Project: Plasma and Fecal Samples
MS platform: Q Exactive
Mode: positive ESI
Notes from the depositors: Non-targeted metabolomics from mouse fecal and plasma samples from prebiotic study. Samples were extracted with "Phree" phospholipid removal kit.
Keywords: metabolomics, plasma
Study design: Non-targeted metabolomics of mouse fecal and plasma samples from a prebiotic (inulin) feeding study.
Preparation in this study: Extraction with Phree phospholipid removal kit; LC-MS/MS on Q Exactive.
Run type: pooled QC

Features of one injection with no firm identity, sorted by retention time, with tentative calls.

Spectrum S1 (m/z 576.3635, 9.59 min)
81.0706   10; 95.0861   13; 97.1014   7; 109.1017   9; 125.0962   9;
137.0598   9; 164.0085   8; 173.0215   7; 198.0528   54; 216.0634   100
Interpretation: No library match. Candidate ion formulas, none certain: C27H56NNaO8P+, score 0.17. Low-mass fragments fit 125.0962 C8H13O+, 109.1017 C8H13+, 97.1014 C7H13+, 95.0861 C7H11+, 81.0706 C6H9+.

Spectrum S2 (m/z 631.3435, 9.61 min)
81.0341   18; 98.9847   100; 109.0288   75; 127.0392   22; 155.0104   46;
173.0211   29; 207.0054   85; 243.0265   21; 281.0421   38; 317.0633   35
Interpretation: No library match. Candidate ion formulas, none certain: C28H56O13P+, score 0.35; C33H52NaO10+, score 0.14. Low-mass fragments fit 127.0392 C6H7O3+, 109.0288 C6H5O2+, 81.0341 C5H5O+.

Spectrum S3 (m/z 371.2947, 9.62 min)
81.0705   21 "C6H9+"; 95.0860   22 "C7H11+"; 109.1015   19 "C8H13+"; 121.1014   17 "C9H13+"; 135.1169   23 "C10H15+";
147.1169   17 "C11H15+"; 149.1326   17 "C11H17+"; 161.1325   19 "C12H17+"; 215.1794   20 "C16H23+"; 371.2951   100 "C25H39O2+ (precursor)"
Interpretation: Likely Methyl Deoxycholate, COC(=O)CCC(C)C1CCC2C3CCC4CC(O)CCC4(C)C3CC(O)C12C or a close isomer (C25H42O4, [M+H-2H2O]+). Likely class: Steroids and steroid derivatives.
Possible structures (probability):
- Methyl Deoxycholate, COC(=O)CCC(C)C1CCC2C3CCC4CC(O)CCC4(C)C3CC(O)C12C as [M+H-2H2O]+ (36%)
- COC(=O)CCC(C)C1CCC2C3C(O)CC4CC(O)CCC4(C)C3CCC12C as [M+H-2H2O]+ (6%)
- COC(=O)CCC(C)C1CCC2C3CCC4C=CCCC4(C)C3CC(O)C12C as [M+H-H2O]+ (5%)
- COC(=O)CCC(C)C1CCC2C3CCC4CC(O)CCC4(C)C3C(O)CC12C as [M+H-2H2O]+ (5%)
- CC(CCC(=O)O)C1(C)CCC2C3C(O)CC4CC(O)CCC4(C)C3CCC21C as [M+H-2H2O]+ (3%)
- not listed (45%)

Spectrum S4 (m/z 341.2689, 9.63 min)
81.0705   27 "C6H9+"; 93.0704   25 "C7H9+"; 95.0860   28 "C7H11+"; 107.0859   22 "C8H11+"; 121.1014   56 "C9H13+";
135.1169   49 "C10H15+"; 149.1326   21 "C11H17+"; 277.2162   100 "C18H29O2+"; 309.2421   21 "C19H33O3+"; 323.2733   74
Interpretation: Ion C20H37O4+, likely [M+H]+ of C20H36O4; structure open. This scan alone may not settle the call.
Possible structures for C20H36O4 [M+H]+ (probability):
- dimethyl (E)-octadec-9-enedioate, COC(=O)CCCCCCCC=CCCCCCCCC(=O)OC (38%)
- not listed (62%)

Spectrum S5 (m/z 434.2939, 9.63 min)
89.0061   15 "C3H5OS+"; 120.0117   41 "C3H6NO2S+"; 122.0273   40 "C3H8NO2S+"; 160.0427   21 "C6H10NO2S+"; 178.0533   17 "C6H12NO3S+";
179.0373   100 "C6H11O4S+"; 196.0639   73 "C6H14NO4S+"; 313.2738   15 "C19H37O3+"; 326.2690   35 "C19H36NO3+"; 358.2411   57 "C19H36NO3S+"
Interpretation: [M+H]+ of C22H43NO5S; a weak lead is CCCCCCCCCCCCCCCC(=O)NC(CSCC(O)CO)C(=O)O or something close to it.
Possible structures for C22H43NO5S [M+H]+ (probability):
- CCCCCCCCCCCCCCCC(=O)NC(CSCC(O)CO)C(=O)O (50%)
- CCCCCCCCCCCCCCCC(=O)NC(CSC(CO)CO)C(=O)O (9%)
- not listed (41%)

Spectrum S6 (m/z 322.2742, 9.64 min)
81.0706   60 "C6H9+"; 93.0705   38 "C7H9+"; 95.0861   62 "C7H11+"; 107.0860   32 "C8H11+"; 109.1016   30 "C8H13+";
121.1015   37 "C9H13+"; 135.1170   25 "C10H15+"; 243.2109   33 "C18H27+"; 261.2215   41 "C18H29O+"; 322.2747   100 "C20H36NO2+ (precursor)"
Interpretation: A weak lead: NAE 18:3, C20H35NO2, [M+H]+.

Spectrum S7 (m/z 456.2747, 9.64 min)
81.0705   4 "C6H9+"; 95.0862   5 "C7H11+"; 173.0246   4 "C5H10NaO3S+"; 218.0459   20; 329.2110   8 "C16H34NaO3S+";
361.2372   8; 379.2480   4; 388.2440   7; 393.2636   11; 456.2754   100 "C22H43NNaO5S+ (precursor)"
Interpretation: Ion C22H43NNaO5S+, likely [M+Na]+ of C22H43NO5S; structure open. This scan alone may not settle the call.
Possible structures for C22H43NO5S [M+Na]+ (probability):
- CCCCCCCCCCCCCCCC(=O)NC(CSCC(O)CO)C(=O)O (22%)
- not listed (78%)

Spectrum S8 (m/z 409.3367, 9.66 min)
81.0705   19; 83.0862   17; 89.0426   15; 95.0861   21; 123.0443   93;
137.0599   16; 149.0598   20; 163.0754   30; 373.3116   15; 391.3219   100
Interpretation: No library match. No confident formula. Low-mass fragments fit 123.0443 C7H7O2+, 95.0861 C7H11+, 83.0862 C6H11+, 81.0705 C6H9+.
